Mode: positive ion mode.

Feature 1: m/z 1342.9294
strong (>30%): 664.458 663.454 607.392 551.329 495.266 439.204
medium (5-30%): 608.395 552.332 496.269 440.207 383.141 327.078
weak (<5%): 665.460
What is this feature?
Ion formula probably C84H130NO8P2+. This ion alone may not settle the call. Much of the strong signal is not assigned to this ion. RT = 353 s

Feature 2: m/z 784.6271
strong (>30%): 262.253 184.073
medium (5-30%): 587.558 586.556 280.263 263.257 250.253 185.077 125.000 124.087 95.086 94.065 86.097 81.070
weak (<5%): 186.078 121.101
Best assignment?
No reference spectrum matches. No confident formula. By mass alone: 95.086 C7H11+, 94.065 C6H8N+, 86.097 C5H12N+, 81.070 C6H9+. RT = 353 s

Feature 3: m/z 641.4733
strong (>30%): 298.164 [C15H24NO5+] 280.154 [C15H22NO4+] 234.149 [C14H20NO2+]
medium (5-30%): 410.290 [C23H40NO5+] 299.168 281.161 [C12H25O7+] 262.143 [C15H20NO3+] 253.143 [C14H21O4+] 244.133 [C15H18NO2+] 235.153 235.133 [C14H19O3+] 216.139 [C14H18NO+] 207.138 [C13H19O2+] 189.128 [C13H17O+]
weak (<5%): 340.175 [C17H26NO6+] 217.122 [C14H17O2+] 190.159 [C13H20N+]
Identity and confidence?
Ion formula probably C35H65N2O8+. Estimated probability 0.67. RT = 353 s

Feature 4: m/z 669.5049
strong (>30%): 336.144 [C17H22NO6+] 298.164 [C15H24NO5+] 290.138 [C16H20NO4+] 280.154 [C15H22NO4+] 246.149 [C15H20NO2+] 244.133 [C15H18NO2+] 234.153 133.086 89.060
medium (5-30%): 573.500 [C36H65N2O3+] 337.154 318.139 281.162 [C15H23NO4+•] 262.148 [C18H18N2+•] 218.157 216.141 169.052 [C11H7NO+•] 85.102 [C6H13+]
Best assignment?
Ion formula probably C37H69N2O8+. This ion alone may not settle the call. Estimated probability 0.55. RT = 353 s

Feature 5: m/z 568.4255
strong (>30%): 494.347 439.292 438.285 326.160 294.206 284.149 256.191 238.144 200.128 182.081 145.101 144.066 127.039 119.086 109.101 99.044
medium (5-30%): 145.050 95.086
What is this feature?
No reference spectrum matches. No confident formula. By mass alone: 145.101 C11H13+, 144.066 C6H10NO3+, 119.086 C9H11+, 109.101 C8H13+, 95.086 C7H11+. RT = 354 s

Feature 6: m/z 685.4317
strong (>30%): 685.436 [precursor] 575.503
medium (5-30%): 574.491 573.489 317.247 313.273 261.221 169.026 135.117 [C10H15+] 123.117 [C9H15+] 121.102 [C9H13+] 109.101 [C8H13+] 107.086 [C8H11+] 95.086 [C7H11+] 93.070 [C7H9+] 85.101 [C6H13+] 83.086 [C6H11+] 81.070 [C6H9+]
Annotation?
Ion formula probably C42H63NaO4P+. This ion alone may not settle the call. Estimated probability 0.89. RT = 354 s

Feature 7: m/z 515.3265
strong (>30%): 459.266 [C27H40O4P+] 403.204 [C23H32O4P+] 347.141 [C19H24O4P+] 291.078 [C15H16O4P+]
medium (5-30%): 460.281 404.207 387.214 348.145 331.151 197.039
weak (<5%): 143.017
Annotation?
C31H48O4P+; most likely C31H47O4P as [M+H]+. No structure assigned. Estimated probability 0.88. RT = 354 s.
Possible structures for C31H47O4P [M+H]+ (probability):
  0.06 CC(=O)CP(=O)(Oc1ccc(C(C)(C)C)cc1C(C)(C)C)Oc1ccc(C(C)(C)C)cc1C(C)(C)C (in silico)
  0.06 CC(C)(C)c1cc2c(c(C(C)(C)C)c1)OP(=O)(O)Oc1c(cc(C(C)(C)C)cc1C(C)(C)C)CCC2
  0.88 not listed

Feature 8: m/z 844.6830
strong (>30%): 665.627 [C46H81O2+] 664.625 [C42H82NO4+] 298.273 [C18H36NO2+] 280.263 [C18H34NO+] 262.253 [C18H32N+]
medium (5-30%): 683.636 [C46H83O3+] 682.637 [C42H84NO5+] 646.614 [C42H80NO3+] 566.248 565.243 281.266 263.259 197.081 [C10H13O4+] 121.101 [C9H13+] 119.087 109.101 [C8H13+] 95.086 [C7H11+] 81.070 [C6H9+]
Which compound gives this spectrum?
A weak lead: HexCer 42:1;O4, C48H93NO10, [M+H]+. Estimated probability 0.59. RT = 355 s

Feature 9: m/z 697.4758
strong (>30%): 600.506 599.503 [C39H67O4+] 95.086 [C7H11+] 81.070 [C6H9+]
medium (5-30%): 601.520 [C39H69O4+] 337.275 [C21H37O3+] 263.237 [C18H31O+] 155.011 [C3H8O5P+] 135.117 [C10H15+] 133.101 [C10H13+] 123.117 [C9H15+] 121.101 [C9H13+] 119.086 [C9H11+] 109.101 [C8H13+] 107.086 [C8H11+] 93.070 [C7H9+] 83.086 [C6H11+] 79.054 [C6H7+]
Which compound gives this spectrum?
A weak lead: PA 36:4, C39H69O8P, [M+H]+. Estimated probability 0.57. RT = 356 s

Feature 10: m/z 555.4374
strong (>30%): 254.139 [C13H20NO4+] 236.128 [C13H18NO3+]
medium (5-30%): 366.264 [C21H36NO4+] 255.142 237.132 218.118 [C13H16NO2+] 208.133 [C12H18NO2+] 190.123 [C12H16NO+] 163.112 [C11H15O+] 162.128 [C11H16N+]
weak (<5%): 209.117 [C12H17O3+] 181.122 [C11H17O2+] 107.049 [C7H7O+]
Best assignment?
Ion formula probably C31H59N2O6+. Estimated probability 0.57. RT = 356 s

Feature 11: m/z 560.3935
strong (>30%): 560.392 [precursor]
medium (5-30%): 500.371 [C29H51NNaO4+] 448.266 [C23H39NNaO6+] 388.246 [C21H35NNaO4+] 311.221 254.139 [C13H20NO4+] 241.107 [C12H17O5+] 236.128 [C13H18NO3+] 216.101 [C11H15NNaO2+] 213.076 [C10H13O5+] 199.098 [C10H15O4+] 197.081 [C10H13O4+] 190.126
weak (<5%): 501.384 [C31H51NO4+•] 198.087 195.068 [C13H9NO+•] 153.093 149.062
Best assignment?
C31H55NNaO6+; most likely C31H55NO6 as [M+Na]+. No structure assigned. A better scan would help confirm this. Estimated probability 0.78. RT = 356 s

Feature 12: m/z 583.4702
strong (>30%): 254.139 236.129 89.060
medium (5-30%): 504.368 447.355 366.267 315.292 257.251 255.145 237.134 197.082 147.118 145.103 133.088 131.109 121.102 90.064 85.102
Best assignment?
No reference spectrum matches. No confident formula. By mass alone: 121.102 C9H13+, 89.060 C4H9O2+, 85.102 C6H13+. RT = 356 s

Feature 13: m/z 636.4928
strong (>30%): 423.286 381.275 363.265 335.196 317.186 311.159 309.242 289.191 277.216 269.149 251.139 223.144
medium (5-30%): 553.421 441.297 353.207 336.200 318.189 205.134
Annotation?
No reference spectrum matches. Candidate ion formulas, none certain: C36H66N3O6+ (94% of fragment height). RT = 356 s

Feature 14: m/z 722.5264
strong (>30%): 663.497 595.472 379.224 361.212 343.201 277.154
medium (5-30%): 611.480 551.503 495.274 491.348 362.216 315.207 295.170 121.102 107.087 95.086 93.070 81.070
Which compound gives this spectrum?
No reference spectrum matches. No confident formula. By mass alone: 121.102 C9H13+, 95.086 C7H11+, 93.070 C7H9+, 81.070 C6H9+. RT = 357 s

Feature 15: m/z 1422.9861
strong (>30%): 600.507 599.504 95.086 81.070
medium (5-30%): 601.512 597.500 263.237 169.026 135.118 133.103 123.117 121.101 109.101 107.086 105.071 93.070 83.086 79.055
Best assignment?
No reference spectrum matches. No confident formula. By mass alone: 123.117 C9H15+, 121.101 C9H13+, 109.101 C8H13+, 107.086 C8H11+, 95.086 C7H11+, 93.070 C7H9+, 83.086 C6H11+, 81.070 C6H9+, 79.055 C6H7+. RT = 358 s

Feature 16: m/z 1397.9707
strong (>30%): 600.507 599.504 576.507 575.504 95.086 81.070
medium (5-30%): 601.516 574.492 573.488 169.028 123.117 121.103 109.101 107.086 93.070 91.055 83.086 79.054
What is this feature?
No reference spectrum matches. No confident formula. By mass alone: 123.117 C9H15+, 109.101 C8H13+, 107.086 C8H11+, 95.086 C7H11+, 93.070 C7H9+, 91.055 C7H7+, 83.086 C6H11+, 81.070 C6H9+, 79.054 C6H7+. RT = 358 s

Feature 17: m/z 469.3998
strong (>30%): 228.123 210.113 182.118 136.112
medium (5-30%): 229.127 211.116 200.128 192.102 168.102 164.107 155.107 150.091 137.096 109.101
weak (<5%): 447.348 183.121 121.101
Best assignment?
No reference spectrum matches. Candidate ion formulas, none certain: C27H53N2O4+ (80% of fragment height). By mass alone: 137.096 C9H13O+, 136.112 C9H14N+, 109.101 C8H13+. RT = 358 s

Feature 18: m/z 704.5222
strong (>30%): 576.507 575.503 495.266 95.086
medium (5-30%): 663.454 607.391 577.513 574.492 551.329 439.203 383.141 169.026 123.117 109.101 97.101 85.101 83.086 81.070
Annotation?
[M+NH4]+ of C38H71O8P; a weak lead is CCCCC=CCC=CCCCCCCCC(=O)OC(COC(=O)CCCCCCCCCCCCCCCC)COP(=O)(O)OC or something close to it. RT = 361 s

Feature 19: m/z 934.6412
strong (>30%): 527.300 [C31H43O7+] 471.238 [C27H35O7+] 415.175 [C23H27O7+] 219.174 [C15H23O+ from *Cc1cc(C(C)(C)C)c(O)c(C(C)(C)C)c1] 163.112 [C11H15O+]
medium (5-30%): 731.416 675.353 637.301 [C36H45O10+] 619.290 581.238 [C32H37O10+] 564.231 563.228 528.304 472.241 416.179 149.060 [C9H9O2+] 107.049 [C7H7O+ hydroxybenzyl] 83.049 [C5H7O+]
Which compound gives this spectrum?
[M+NH4]+ of C56H84O10, probably CC(C)(C)c1cc(CCC(=O)OCC(CO)(COC(=O)CCc2cc(C(C)(C)C)c(O)c(C(C)(C)C)c2)COC(=O)CCc2cc(C(C)(C)C)c(O)c(C(C)(C)C)c2)cc(C(C)(C)C)c1O. Estimated probability 0.75. RT = 362 s.
Possible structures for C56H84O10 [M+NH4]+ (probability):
  0.75 CC(C)(C)c1cc(CCC(=O)OCC(CO)(COC(=O)CCc2cc(C(C)(C)C)c(O)c(C(C)(C)C)c2)COC(=O)CCc2cc(C(C)(C)C)c(O)c(C(C)(C)C)c2)cc(C(C)(C)C)c1O
  0.25 not listed

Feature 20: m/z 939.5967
strong (>30%): 939.597 [precursor] 219.174 [C15H23O+]
medium (5-30%): 661.348 601.330 404.206 [C19H32O9+•] 220.181 [C15H24O+•] 177.057
weak (<5%): 662.339 602.332 592.276 591.272 530.316 416.183 358.206 340.195 163.113 145.030 95.086 [C7H11+]
Which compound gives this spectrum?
A weak lead: PI 42:6, C51H87O13P, [M+H]+. A better scan would help confirm this. Estimated probability 0.69. RT = 362 s

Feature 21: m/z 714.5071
strong (>30%): 600.507 599.503 95.086 [C7H11+] 81.070 [C6H9+]
medium (5-30%): 601.514 575.504 [C37H67O4+] 337.274 [C21H37O3+] 263.237 [C18H31O+] 155.011 [C3H8O5P+] 135.117 [C10H15+] 133.101 [C10H13+] 123.117 [C9H15+] 121.103 109.101 [C8H13+] 107.085 [C8H11+] 93.070 [C7H9+] 83.086 [C6H11+] 79.055 [C6H7+]
Best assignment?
Ion formula probably C39H73NO8P+. Estimated probability 0.83. RT = 362 s

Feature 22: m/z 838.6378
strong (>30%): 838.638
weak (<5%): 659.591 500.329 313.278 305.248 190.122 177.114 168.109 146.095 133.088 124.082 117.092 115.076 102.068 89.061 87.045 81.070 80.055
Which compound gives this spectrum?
Ion formula probably C46H89NNaO10+. This ion alone may not settle the call. RT = 363 s

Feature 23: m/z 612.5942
strong (>30%): 595.586 594.583 [C38H76NO3+] 300.289 [C18H38NO2+] 282.279 [C18H36NO+] 264.268 [C18H34N+]
medium (5-30%): 612.593 [precursor] 576.583 318.301 [C18H40NO3+] 312.324 301.297 283.284 265.256 109.102 95.086 [C7H11+] 93.071 [C7H9+] 85.102 [C6H13+] 83.086 [C6H11+] 81.070 [C6H9+]
Which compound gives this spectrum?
A weak lead: Cer 38:0;O3, C38H77NO4, [M+H]+. Estimated probability 0.64. RT = 363 s

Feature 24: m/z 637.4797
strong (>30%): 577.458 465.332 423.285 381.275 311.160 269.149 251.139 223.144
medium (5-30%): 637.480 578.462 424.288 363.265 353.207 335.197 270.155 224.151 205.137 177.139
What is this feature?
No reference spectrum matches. Candidate ion formulas, none certain: C36H65N2O7+ (88% of fragment height). Mass differences fit C2H4O2 to 577.458. RT = 363 s

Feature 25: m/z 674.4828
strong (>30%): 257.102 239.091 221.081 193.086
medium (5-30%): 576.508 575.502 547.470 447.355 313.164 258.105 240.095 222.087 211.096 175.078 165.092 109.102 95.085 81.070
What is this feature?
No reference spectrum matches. No confident formula. Mass differences fit H3PO4 to 576.508. By mass alone: 95.085 C7H11+, 81.070 C6H9+. RT = 364 s

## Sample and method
Organism: Zea mays
Mass spectrometer: Q-Exactive
Preparation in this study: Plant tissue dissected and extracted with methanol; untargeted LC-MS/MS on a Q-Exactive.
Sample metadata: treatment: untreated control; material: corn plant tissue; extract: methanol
Study: Corn-Bacillus Interaction V
Tags: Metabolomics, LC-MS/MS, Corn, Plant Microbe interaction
